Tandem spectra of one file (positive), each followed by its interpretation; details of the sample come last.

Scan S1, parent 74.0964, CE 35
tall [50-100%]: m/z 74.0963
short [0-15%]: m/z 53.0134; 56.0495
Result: Tentative composition C4H12N+. A better scan would help confirm this. It comes off at 5.7 min.

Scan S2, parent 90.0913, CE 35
tall [50-100%]: m/z 72.0806 [C4H10N+ (H2O lost)]; 90.0912 [C4H12NO+ (precursor)]
short [0-15%]: m/z 56.0494; 57.0573; 70.0650
Result: [M+H]+ of C4H11NO; a weak lead is Dimethylethanolamine, CN(C)CCO or something close to it. It comes off at 5.7 min.
Chance of each structure for C4H11NO [M+H]+: Dimethylethanolamine, CN(C)CCO, p=45% | not listed, p=55%

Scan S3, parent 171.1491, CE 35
tall [50-100%]: m/z 72.0443 [C3H6NO+ (C6H13N lost)]; 171.1494 [C9H19N2O+ (precursor)]
medium [15-50%]: m/z 55.0542 [C4H7+ (C5H12N2O lost)]; 83.0854 [C6H11+ (C3H8N2O lost)]; 89.0710 [C3H9N2O+ (C6H10 lost)]
short [0-15%]: m/z 53.0748; 54.0244; 99.9905; 106.1214; 111.0555; 112.0949; 117.0379; 130.1588; 131.9541
Result: [M+H]+ of C9H18N2O; best candidate, uncertain: 3-Cyclohexyl-1,1-dimethylurea, CN(C)C(=O)NC1CCCCC1. It comes off at 5.7 min.
Chance of each structure for C9H18N2O [M+H]+: 3-Cyclohexyl-1,1-dimethylurea, CN(C)C(=O)NC1CCCCC1, p=51% | not listed, p=49%

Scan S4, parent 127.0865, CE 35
tall [50-100%]: m/z 127.0866 [C6H11N2O+ (precursor)]
medium [15-50%]: m/z 99.0553 [C4H7N2O+ (C2H4 lost)]
short [0-15%]: m/z 56.0495 [C3H6N+ (C3H5NO lost)]; 58.0651 [C3H8N+ (C3H3NO lost)]; 70.0651 [C4H8N+ (C2H3NO lost)]; 81.0448 [C4H5N2+ (C2H6O lost)]; 82.0287 [C4H4NO+ (C2H7N lost)]; 82.0652 [C5H8N+ (CH3NO lost)]; 83.0604 [C4H7N2+ (C2H4O lost)]; 97.0759 [C5H9N2+ (CH2O lost)]; 98.0600 [C5H8NO+ (CH3N lost)]; 99.0917 [C5H11N2+ (CO lost)]; 110.0598 [C6H8NO+ (NH3 lost)]; 110.0712
Result: C6H11N2O+; most likely C6H10N2O as [M+H]+. No structure assigned. It comes off at 5.6 min.

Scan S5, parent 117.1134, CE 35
tall [50-100%]: m/z 59.0603 [C2H7N2+ (C2H6N2 lost)]
short [0-15%]: m/z 72.0443
Result: Ion formula C4H13N4+; adduct and structure open. It comes off at 5.7 min.

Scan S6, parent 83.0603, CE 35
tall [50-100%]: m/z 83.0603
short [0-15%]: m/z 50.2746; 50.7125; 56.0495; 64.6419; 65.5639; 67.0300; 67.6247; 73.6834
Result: Ion formula C4H7N2+; adduct and structure open. A better scan would help confirm this. It comes off at 5.6 min.

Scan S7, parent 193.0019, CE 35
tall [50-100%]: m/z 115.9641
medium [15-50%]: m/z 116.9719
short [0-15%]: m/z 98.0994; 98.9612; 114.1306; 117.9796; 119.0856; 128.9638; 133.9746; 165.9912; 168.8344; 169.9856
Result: Reads as inorganic or metal-containing ion. It comes off at 5.7 min.

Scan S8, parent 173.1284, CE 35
tall [50-100%]: m/z 132.9907; 173.1287 [C8H17N2O2+ (precursor)]
medium [15-50%]: m/z 86.0965 [C5H12N+ (C3H5NO2 lost)]; 87.0441 [C4H7O2+ (C4H10N2 lost)]; 113.1072 [C6H13N2+ (C2H4O2 lost)]; 130.0865 [C6H12NO2+ (C2H5N lost)]; 131.1179 [C6H15N2O+ (C2H2O lost)]
short [0-15%]: m/z 56.0493 [C3H6N+ (C5H11NO2 lost)]; 88.0756 [C4H10NO+ (C4H7NO lost)]; 112.0755 [C6H10NO+ (C2H7NO lost)]; 117.9671; 127.1230 [C7H15N2+ (CH2O2 lost)]; 132.0071; 156.0069
Result: C8H17N2O2+; most likely C8H16N2O2 as [M+H]+. No structure assigned. It comes off at 5.7 min.

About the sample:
Species: Homo sapiens
Instrument: Thermo Orbitrap Fusion Lumos Tribrid
Sample metadata: material: pre-infusion CD19 CAR-T cells; method: HILIC positive mode; clinical group: leukemia; sample source: CAR-T cells; outcome: Short term responders
Data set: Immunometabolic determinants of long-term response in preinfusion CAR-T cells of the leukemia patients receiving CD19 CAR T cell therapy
